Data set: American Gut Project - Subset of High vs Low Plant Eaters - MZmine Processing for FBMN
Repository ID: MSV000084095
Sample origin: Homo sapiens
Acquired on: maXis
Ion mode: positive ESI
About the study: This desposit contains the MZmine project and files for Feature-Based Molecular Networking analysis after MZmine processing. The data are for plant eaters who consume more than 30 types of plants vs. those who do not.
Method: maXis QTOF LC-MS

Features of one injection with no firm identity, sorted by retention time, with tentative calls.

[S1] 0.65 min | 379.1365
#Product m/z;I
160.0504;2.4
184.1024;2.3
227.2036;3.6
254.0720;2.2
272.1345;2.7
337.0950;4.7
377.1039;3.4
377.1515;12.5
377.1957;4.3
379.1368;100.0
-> Unassigned.

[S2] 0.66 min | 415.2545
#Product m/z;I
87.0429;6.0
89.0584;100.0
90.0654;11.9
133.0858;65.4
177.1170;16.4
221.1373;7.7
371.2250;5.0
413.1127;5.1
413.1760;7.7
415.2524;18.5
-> Ion formula C18H39O10+; adduct and structure open. This scan alone may not settle the call.

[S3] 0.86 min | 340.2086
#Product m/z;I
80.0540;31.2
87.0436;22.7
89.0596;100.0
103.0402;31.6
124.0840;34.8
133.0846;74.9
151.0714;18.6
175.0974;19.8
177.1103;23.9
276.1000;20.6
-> Fragments with one fitting formula: 89.0596 C4H9O2+, 87.0436 C4H7O2+. Often a marker: 89.0596 (polyethylene glycol unit); isomers are possible.

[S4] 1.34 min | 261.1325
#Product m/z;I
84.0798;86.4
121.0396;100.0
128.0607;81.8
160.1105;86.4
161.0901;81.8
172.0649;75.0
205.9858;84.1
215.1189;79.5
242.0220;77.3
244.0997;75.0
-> Fragments with one fitting formula: 84.0798 C5H10N+. Often a marker: 84.0798 (lysine or pipecolate immonium); isomers are possible.

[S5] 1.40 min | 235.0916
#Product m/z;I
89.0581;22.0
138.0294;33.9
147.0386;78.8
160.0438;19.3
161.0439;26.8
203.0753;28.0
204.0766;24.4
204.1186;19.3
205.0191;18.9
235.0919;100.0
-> Fragments with one fitting formula: 138.0294 C5H4N3O2+.

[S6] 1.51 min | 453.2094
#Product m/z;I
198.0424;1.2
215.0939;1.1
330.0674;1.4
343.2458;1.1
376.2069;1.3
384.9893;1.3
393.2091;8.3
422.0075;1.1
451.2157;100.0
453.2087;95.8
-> Best ion formula, uncertain: C18H38KO10+. This ion alone may not settle the call.

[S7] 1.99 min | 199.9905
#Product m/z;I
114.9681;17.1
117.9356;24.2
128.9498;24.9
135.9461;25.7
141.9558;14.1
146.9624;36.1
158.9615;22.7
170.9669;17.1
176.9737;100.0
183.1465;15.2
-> Reads as inorganic or metal-containing ion. (p = 0.80)

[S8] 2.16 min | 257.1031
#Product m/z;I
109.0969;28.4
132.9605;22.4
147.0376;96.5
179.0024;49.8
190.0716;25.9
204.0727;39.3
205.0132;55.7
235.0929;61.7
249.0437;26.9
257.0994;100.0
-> No annotation.
